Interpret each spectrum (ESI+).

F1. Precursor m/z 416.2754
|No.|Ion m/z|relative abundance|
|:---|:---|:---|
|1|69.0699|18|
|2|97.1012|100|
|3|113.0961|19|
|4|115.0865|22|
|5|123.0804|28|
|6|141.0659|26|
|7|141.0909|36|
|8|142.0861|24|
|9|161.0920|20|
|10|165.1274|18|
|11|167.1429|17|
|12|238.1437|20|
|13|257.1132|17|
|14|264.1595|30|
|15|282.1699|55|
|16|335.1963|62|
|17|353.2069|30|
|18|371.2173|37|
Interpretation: Precursor loses C2H7N to 371.2173. Ranked ion formulas (unconfirmed): C20H38N3O6+ (score 0.54, explains 95%). If right, neutral C20H37N3O6, [M+H]+. If C20H38N3O6+: peaks explained: 371.2173 C18H31N2O6+, 353.2069 C18H29N2O5+, 335.1963 C18H27N2O4+, 282.1699 C15H24NO4+, 257.1132 C11H17N2O5+, 238.1437 C13H20NO3+, 167.1429 C11H19O+, 165.1274 C11H17O+, 161.0920 C6H13N2O3+, 142.0861 C7H12NO2+, 141.0909 C8H13O2+, 141.0659 C6H9N2O2+, 123.0804 C8H11O+, 115.0865 C5H11N2O+, 113.0961 C7H13O+, 97.1012 C7H13+, 69.0699 C5H9+. RT 3.2 min.

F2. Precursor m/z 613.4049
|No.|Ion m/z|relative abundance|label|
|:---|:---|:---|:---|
|1|76.0757|2||
|2|81.0699|5|C6H9+|
|3|84.0808|15|C5H10N+|
|4|115.0389|1||
|5|116.1069|100|C6H14NO+|
|6|117.1103|3||
|7|123.1167|15|C9H15+|
|8|142.1226|5|C8H16NO+|
|9|159.0652|2||
|10|166.1589|3||
|11|198.1852|3||
|12|202.1073|3||
|13|216.1230|13|C10H18NO4+|
|14|242.1384|1||
|15|298.2011|9|C16H28NO4+|
|16|324.2165|1||
|17|399.2849|3||
|18|613.4047|32|C32H57N2O9+ precursor|
Interpretation: Tentative composition C32H57N2O9+. RT 3.2 min.

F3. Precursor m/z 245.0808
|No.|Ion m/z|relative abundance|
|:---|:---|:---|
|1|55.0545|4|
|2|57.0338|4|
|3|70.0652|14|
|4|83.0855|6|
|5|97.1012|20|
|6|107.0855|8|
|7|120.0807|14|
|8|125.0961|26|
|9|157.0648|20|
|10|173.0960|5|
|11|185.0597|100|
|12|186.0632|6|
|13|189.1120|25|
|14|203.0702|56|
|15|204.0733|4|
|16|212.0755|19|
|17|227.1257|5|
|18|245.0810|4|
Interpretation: Precursor loses C2H2O to 203.0702, C2H4O2 to 185.0597. By mass alone: 107.0855 C8H11+, 70.0652 C4H8N+. RT 3.2 min.

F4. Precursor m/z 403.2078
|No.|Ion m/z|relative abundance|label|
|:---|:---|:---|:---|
|1|70.0652|1||
|2|72.0808|2||
|3|113.0346|1||
|4|127.0865|2||
|5|163.0369|1|C7H8NaO3+|
|6|167.0338|2|C8H7O4+|
|7|195.0291|2|C9H7O5+|
|8|213.1234|1||
|9|245.1512|26|C14H22NaO2+ (C7H10O4 lost)|
|10|246.1546|2||
|11|258.0645|1||
|12|263.1618|14|C14H24NaO3+ (C7H8O3 lost)|
|13|264.1649|1||
|14|339.1931|1|C20H28NaO3+ (CH2O2 + H2O lost)|
|15|341.1363|1||
|16|385.1984|25|C21H30NaO5+ (H2O lost)|
|17|386.2031|4||
|18|403.2091|100|C21H32NaO6+ precursor|
Interpretation: C21H32NaO6+; most likely C21H32O6 as [M+Na]+. No structure assigned. RT 3.2 min.

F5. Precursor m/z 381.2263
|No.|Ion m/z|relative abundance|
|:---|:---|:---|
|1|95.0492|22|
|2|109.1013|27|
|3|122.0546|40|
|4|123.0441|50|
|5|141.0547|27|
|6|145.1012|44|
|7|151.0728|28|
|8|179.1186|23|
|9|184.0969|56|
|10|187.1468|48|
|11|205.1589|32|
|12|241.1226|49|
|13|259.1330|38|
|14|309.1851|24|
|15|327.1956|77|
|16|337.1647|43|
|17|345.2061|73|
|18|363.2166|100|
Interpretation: Precursor loses H2O to 363.2166, 2 H2O to 345.2061, 3 H2O to 327.1956. By mass alone: 145.1012 C11H13+, 141.0547 C7H9O3+, 123.0441 C7H7O2+, 109.1013 C8H13+, 95.0492 C6H7O+. RT 3.2 min.

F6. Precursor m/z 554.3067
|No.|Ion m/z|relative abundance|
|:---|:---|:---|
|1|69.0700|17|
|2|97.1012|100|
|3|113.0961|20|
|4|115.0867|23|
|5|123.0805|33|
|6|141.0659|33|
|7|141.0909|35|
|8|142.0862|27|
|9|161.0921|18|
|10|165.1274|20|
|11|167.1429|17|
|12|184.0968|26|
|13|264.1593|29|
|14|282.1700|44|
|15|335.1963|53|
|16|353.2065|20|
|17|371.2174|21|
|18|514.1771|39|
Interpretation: By mass alone: 167.1429 C11H19O+, 165.1274 C11H17O+, 161.0921 C6H13N2O3+, 142.0862 C7H12NO2+, 141.0909 C8H13O2+, 141.0659 C6H9N2O2+, 123.0805 C8H11O+, 115.0867 C5H11N2O+, 113.0961 C7H13O+, 97.1012 C7H13+, 69.0700 C5H9+. Ranked ion formulas (unconfirmed): C27H44N3O9+ (score 0.10, explains 94%). RT 3.2 min.

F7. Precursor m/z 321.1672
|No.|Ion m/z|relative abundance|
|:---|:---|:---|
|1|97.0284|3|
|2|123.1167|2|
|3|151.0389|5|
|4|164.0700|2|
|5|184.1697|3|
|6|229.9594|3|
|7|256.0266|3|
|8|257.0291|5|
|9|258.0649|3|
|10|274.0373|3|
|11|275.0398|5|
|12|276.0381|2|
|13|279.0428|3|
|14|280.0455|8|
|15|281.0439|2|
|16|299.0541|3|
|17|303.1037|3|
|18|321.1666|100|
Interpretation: By mass alone: 123.1167 C9H15+, 97.0284 C5H5O2+. RT 3.2 min.

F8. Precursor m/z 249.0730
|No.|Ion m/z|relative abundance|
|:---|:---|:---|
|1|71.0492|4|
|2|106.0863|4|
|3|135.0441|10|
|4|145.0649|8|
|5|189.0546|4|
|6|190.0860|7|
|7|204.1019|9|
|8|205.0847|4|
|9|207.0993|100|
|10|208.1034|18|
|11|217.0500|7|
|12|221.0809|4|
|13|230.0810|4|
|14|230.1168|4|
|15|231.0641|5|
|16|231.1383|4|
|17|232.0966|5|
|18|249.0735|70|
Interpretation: Ion formula C11H14NaO5+; adduct and structure open. A better scan would help confirm this. Much of the strong signal is not assigned to this ion. RT 3.3 min.

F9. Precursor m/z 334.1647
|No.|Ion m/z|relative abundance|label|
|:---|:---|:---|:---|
|1|79.0543|9|C6H7+|
|2|81.0335|7|C5H5O+|
|3|83.0492|10|C5H7O+|
|4|93.0699|7|C7H9+|
|5|95.0492|16|C6H7O+|
|6|105.0700|11|C8H9+|
|7|107.0492|8|C7H7O+|
|8|121.0648|100|C8H9O+|
|9|133.0648|12|C9H9O+|
|10|135.0805|9|C9H11O+ (C9H13NO4 lost)|
|11|161.0598|13|C10H9O2+ (C8H15NO3 lost)|
|12|163.0727|80||
|13|164.0697|9|C9H10NO2+ (C9H14O3 lost)|
|14|177.0885|7||
|15|195.0991|13||
|16|225.1095|30||
|17|239.1252|12||
|18|334.1649|27|C18H24NO5+ precursor|
Interpretation: Tentative composition C18H24NO5+. RT 3.3 min.

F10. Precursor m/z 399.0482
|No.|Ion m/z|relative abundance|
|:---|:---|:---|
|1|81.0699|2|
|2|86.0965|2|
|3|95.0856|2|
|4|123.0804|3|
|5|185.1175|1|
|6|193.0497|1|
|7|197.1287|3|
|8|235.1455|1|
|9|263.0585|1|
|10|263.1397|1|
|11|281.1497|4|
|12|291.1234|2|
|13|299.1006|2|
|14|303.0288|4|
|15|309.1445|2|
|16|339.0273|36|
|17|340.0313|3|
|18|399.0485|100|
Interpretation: Precursor loses C2H4O2 to 339.0273. By mass alone: 123.0804 C8H11O+, 95.0856 C7H11+, 86.0965 C5H12N+, 81.0699 C6H9+. RT 3.3 min.

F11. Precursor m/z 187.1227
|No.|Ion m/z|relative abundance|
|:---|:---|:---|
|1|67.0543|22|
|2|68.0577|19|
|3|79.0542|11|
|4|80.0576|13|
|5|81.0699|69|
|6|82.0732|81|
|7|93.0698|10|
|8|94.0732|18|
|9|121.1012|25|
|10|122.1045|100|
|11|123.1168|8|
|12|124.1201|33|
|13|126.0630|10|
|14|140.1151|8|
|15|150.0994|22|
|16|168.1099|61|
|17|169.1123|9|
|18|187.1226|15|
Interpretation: By mass alone: 93.0698 C7H9+, 81.0699 C6H9+, 79.0542 C6H7+, 67.0543 C5H7+. RT 3.3 min.

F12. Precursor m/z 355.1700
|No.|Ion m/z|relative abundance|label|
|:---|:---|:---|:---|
|1|185.0544|2||
|2|188.0547|1||
|3|207.1130|3||
|4|217.0809|8||
|5|249.1070|6|C8H14N6NaO2+ (C4H10O3 lost)|
|6|261.1071|4||
|7|263.1232|5|C9H16N6NaO2+ (C3H8O3 lost)|
|8|293.1333|100|C10H18N6NaO3+ (C2H6O2 lost)|
|9|294.1360|7||
|10|325.1593|10|C11H22N6NaO4+ (CH2O lost)|
|11|355.1700|15|C12H24N6NaO5+ precursor|
Interpretation: Tentative composition C12H24N6NaO5+. RT 3.3 min.
Candidates for C12H24N6O5 [M+Na]+, with the chance of each: COCN(COC)c1nc(NCO)nc(N(COC)COC)n1, p=0.20; COCNc1nc(N(CO)COC)nc(N(COC)COC)n1, p=0.15; other, p=0.65

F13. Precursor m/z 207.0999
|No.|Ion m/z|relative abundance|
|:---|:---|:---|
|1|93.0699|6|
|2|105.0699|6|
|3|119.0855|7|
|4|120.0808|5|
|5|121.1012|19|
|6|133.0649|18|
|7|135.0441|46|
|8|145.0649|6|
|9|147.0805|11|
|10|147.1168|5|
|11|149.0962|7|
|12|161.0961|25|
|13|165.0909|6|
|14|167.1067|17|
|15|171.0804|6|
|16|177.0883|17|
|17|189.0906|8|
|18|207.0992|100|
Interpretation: Precursor loses CH2O to 177.0883. By mass alone: 149.0962 C10H13O+, 147.1168 C11H15+, 121.1012 C9H13+, 119.0855 C9H11+, 105.0699 C8H9+, 93.0699 C7H9+. RT 3.3 min.

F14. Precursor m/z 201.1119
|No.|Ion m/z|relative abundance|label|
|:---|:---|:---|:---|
|1|79.0543|30|C6H7+ (C4H10O4 lost)|
|2|93.0699|32|C7H9+ (C3H8O4 lost)|
|3|95.0855|21|C7H11+ (C3H6O4 lost)|
|4|109.1012|26|C8H13+ (C2H4O4 lost)|
|5|113.0233|21|C5H5O3+ (C5H12O lost)|
|6|119.0856|37|C9H11+ (CH6O4 lost)|
|7|121.1012|23|C9H13+ (CH4O4 lost)|
|8|137.0962|41|C9H13O+ (CH2O2 + H2O lost)|
|9|145.1012|20||
|10|147.0804|28|C10H11O+ (3 H2O lost)|
|11|154.0944|55||
|12|155.1067|30|C9H15O2+ (CH2O2 lost)|
|13|157.0493|17|C7H9O4+ (C3H8 lost)|
|14|158.0528|40||
|15|165.0911|100|C10H13O2+ (2 H2O lost)|
|16|182.0896|34||
|17|183.1023|92|C10H15O3+ (H2O lost)|
|18|201.1138|47|C10H17O4+ precursor|
Interpretation: C10H17O4+; most likely C10H16O4 as [M+H]+. No structure assigned. RT 3.3 min.

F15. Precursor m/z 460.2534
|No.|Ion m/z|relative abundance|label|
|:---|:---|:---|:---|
|1|62.0603|5|C2H8NO+|
|2|81.0699|6|C6H9+|
|3|84.0809|4|C5H10N+|
|4|95.0855|1||
|5|102.0914|100|C5H12NO+|
|6|103.0947|3||
|7|123.1169|17|C9H15+|
|8|128.1070|5|C7H14NO+|
|9|145.0496|3||
|10|159.0652|5|C7H11O4+|
|11|184.1697|3||
|12|216.1233|2||
|13|345.0165|1||
|14|377.0425|2||
|15|378.0507|15||
|16|417.2486|1||
|17|420.0977|23||
|18|460.2543|37|C22H38NO9+ precursor|
Interpretation: C22H38NO9+; most likely C22H37NO9 as [M+H]+. No structure assigned. A better scan would help confirm this. RT 3.3 min.
Candidates for C22H37NO9 [M+H]+, with the chance of each: COC(=O)CCC(=O)OCCOC(=O)CCC(=O)OCCN1C(C)(C)CC(O)CC1(C)C (in silico), p=0.11; other, p=0.89

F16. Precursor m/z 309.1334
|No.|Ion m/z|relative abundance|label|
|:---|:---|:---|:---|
|1|55.0546|3||
|2|79.0542|2||
|3|81.0699|51|C6H9+|
|4|95.0856|9|C7H11+|
|5|99.0805|100|C6H11O+|
|6|100.0838|3||
|7|123.0441|38|C7H7O2+ (C9H14O4 lost)|
|8|123.0804|9|C8H11O+ (C8H10O5 lost)|
|9|141.0910|13|C8H13O2+ (C8H8O4 lost)|
|10|151.0391|4|C8H7O3+ (C8H14O3 lost)|
|11|159.1016|4|C8H15O3+ (C8H6O3 lost)|
|12|165.0548|2||
|13|167.0340|16|C8H7O4+ (C8H14O2 lost)|
|14|169.0496|26|C8H9O4+ (C8H12O2 lost)|
|15|193.0497|10|C10H9O4+ (C6H12O2 lost)|
|16|195.0290|12|C9H7O5+ (C7H14O lost)|
|17|291.1228|3||
|18|309.1318|4|C16H21O6+ precursor|
Interpretation: [M+H]+ of C16H20O6; best candidate, uncertain: 11-Hydroxycurvularin, CC1CCCC(O)CC(=O)c2c(O)cc(O)cc2CC(=O)O1. RT 3.4 min.
Candidates for C16H20O6 [M+H]+, with the chance of each: 11-Hydroxycurvularin, CC1CCCC(O)CC(=O)c2c(O)cc(O)cc2CC(=O)O1, p=0.68; Curvulone C, CC1CCCC(CC(=O)c2c(O)cc(O)cc2CC(=O)O)O1, p=0.09; Sumalactone D, CC(O)C1CCCCC(=O)c2c(O)cc(O)cc2CC(=O)O1, p=0.04; other, p=0.19

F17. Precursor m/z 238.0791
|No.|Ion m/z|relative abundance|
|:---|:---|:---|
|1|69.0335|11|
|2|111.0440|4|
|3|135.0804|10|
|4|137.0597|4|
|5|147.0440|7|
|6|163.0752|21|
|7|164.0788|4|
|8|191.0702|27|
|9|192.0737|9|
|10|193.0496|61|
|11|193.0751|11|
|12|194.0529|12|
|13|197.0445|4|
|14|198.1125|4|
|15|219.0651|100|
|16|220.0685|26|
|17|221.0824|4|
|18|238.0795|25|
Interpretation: [M+H]+ of C12H12O5; best candidate, uncertain: Radicinin, CC=Cc1cc2c(c(=O)o1)C(=O)C(O)C(C)O2. What was isolated is the M+1 isotope of that ion. RT 3.4 min.

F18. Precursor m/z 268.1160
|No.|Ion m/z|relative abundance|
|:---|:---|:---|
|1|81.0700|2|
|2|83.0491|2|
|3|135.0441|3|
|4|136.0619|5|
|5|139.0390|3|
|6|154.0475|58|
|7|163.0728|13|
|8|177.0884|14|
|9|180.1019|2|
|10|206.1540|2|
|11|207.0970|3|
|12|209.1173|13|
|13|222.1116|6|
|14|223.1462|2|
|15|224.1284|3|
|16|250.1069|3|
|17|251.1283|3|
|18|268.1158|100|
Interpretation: By mass alone: 136.0619 C5H6N5+. Ranked ion formulas (unconfirmed): C11H19NNaO5+ (score 0.11, explains 54%); C11H17F3NO3+ (score 0.08, explains 54%). RT 3.4 min.

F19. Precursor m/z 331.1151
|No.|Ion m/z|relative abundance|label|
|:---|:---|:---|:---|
|1|72.0809|1||
|2|141.0546|4|C7H9O3+ (C9H11NaO3 lost)|
|3|144.0808|2||
|4|163.0726|35|C8H12NaO2+ (C8H8O4 lost)|
|5|164.0773|1||
|6|167.0336|1||
|7|167.0701|1||
|8|177.0883|17|C9H14NaO2+ (C7H6O4 lost)|
|9|191.0320|1||
|10|207.0989|11|C10H16NaO3+ (C6H4O3 lost)|
|11|209.0808|4|C11H13O4+ (C5H7NaO2 lost)|
|12|225.1096|2||
|13|233.0421|5|C10H10NaO5+ (C6H10O lost)|
|14|239.1251|3||
|15|255.1202|1||
|16|289.1052|1||
|17|313.1037|2|C16H18NaO5+ (H2O lost)|
|18|331.1151|100|C16H20NaO6+ precursor|
Interpretation: C16H20NaO6+; most likely C16H20O6 as [M+Na]+. No structure assigned. RT 3.4 min.
Candidates for C16H20O6 [M+Na]+, with the chance of each: 11-Hydroxycurvularin, CC1CCCC(O)CC(=O)c2c(O)cc(O)cc2CC(=O)O1, p=0.19; Curvulone C, CC1CCCC(CC(=O)c2c(O)cc(O)cc2CC(=O)O)O1, p=0.03; other, p=0.78

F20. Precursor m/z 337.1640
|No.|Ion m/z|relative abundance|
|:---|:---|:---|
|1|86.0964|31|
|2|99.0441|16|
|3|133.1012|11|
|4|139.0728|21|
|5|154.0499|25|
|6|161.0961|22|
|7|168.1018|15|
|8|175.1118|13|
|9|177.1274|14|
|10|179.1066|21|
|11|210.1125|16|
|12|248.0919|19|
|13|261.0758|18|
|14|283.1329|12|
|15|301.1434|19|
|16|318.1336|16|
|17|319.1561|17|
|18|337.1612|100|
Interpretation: Precursor loses 2 H2O to 301.1434, 3 H2O to 283.1329, C6H10O5 to 175.1118. By mass alone: 133.1012 C10H13+, 99.0441 C5H7O2+, 86.0964 C5H12N+. Commonly read as 86.0964 (leucine or isoleucine immonium), though other structures fit. RT 3.4 min.

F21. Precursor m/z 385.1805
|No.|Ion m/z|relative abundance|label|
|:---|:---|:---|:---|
|1|69.0336|5|C4H5O+|
|2|81.0700|4|C6H9+|
|3|111.0441|4|C6H7O2+|
|4|149.0597|4||
|5|151.0729|4||
|6|221.0808|31||
|7|222.0842|3||
|8|241.0379|3||
|9|261.1071|100|C8H15N5O5+•|
|10|262.1100|6||
|11|267.0175|4||
|12|285.0282|7||
|13|293.0857|7||
|14|323.1436|26|C11H20N6NaO4+ (C2H6O2 lost)|
|15|337.1594|68|C12H22N6NaO4+ (CH4O2 lost)|
|16|338.1634|6||
|17|347.0801|3||
|18|365.0915|4||
Interpretation: C13H26N6NaO6+; most likely C13H26N6O6 as [M+Na]+. No structure assigned. A better scan would help confirm this. RT 3.4 min.
Candidates for C13H26N6O6 [M+Na]+, with the chance of each: COCN(CO)c1nc(N(CO)COC)nc(N(COC)COC)n1, p=0.38; COCN(COC)c1nc(N(CO)CO)nc(N(COC)COC)n1, p=0.07; other, p=0.55

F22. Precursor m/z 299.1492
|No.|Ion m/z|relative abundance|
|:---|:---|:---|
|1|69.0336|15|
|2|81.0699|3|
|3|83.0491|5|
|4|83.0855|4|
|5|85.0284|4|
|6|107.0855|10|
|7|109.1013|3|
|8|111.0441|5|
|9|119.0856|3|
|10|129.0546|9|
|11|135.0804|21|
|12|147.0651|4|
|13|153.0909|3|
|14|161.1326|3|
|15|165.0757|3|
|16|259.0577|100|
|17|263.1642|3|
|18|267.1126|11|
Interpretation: Tentative composition C15H23O6+. A better scan would help confirm this. Much of the strong signal is not assigned to this ion. RT 3.4 min.

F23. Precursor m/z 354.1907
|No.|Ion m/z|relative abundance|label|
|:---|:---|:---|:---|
|1|125.0598|10|C7H9O2+|
|2|132.0656|20|C5H10NO3+|
|3|133.1012|9|C10H13+|
|4|141.0657|9||
|5|145.1012|40|C11H13+|
|6|151.0390|100|C8H7O3+|
|7|151.0725|10||
|8|152.0424|25||
|9|159.1168|20|C12H15+ (C6H13NO6 lost)|
|10|161.0961|13|C11H13O+ (C7H15NO5 lost)|
|11|177.1274|21|C12H17O+ (C6H11NO5 lost)|
|12|179.1065|21|C11H15O2+ (C7H13NO4 lost)|
|13|205.1223|62|C13H17O2+ (C5H11NO4 lost)|
|14|221.0803|10|C12H13O4+ (C6H15NO2 lost)|
|15|223.1327|54|C13H19O3+ (C5H9NO3 lost)|
|16|271.1292|11||
|17|293.1331|43||
|18|354.1929|51|C18H28NO6+ precursor|
Interpretation: Tentative composition C18H28NO6+. RT 3.4 min.

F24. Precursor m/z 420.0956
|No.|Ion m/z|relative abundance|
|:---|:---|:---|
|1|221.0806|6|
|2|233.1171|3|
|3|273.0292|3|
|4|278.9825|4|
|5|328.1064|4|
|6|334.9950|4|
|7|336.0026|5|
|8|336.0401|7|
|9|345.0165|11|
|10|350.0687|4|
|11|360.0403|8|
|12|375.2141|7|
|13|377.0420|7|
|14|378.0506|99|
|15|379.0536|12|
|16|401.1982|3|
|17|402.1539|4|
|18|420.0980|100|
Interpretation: Unassigned. RT 3.4 min.

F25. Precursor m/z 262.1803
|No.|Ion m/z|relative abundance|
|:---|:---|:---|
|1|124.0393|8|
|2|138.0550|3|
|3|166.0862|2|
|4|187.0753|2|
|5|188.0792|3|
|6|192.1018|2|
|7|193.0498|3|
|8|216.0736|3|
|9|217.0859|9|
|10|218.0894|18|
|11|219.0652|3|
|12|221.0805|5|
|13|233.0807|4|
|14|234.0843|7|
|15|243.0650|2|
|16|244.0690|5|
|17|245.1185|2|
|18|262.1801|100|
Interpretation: Ion formula C16H24NO2+; adduct and structure open. This ion alone may not settle the call. RT 3.4 min.

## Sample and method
Mass spectrometer: Q Exactive
Method: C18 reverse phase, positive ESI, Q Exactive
Run type: pooled QC
Data set: Chemical and Genetic Fungal Diversity
Accession: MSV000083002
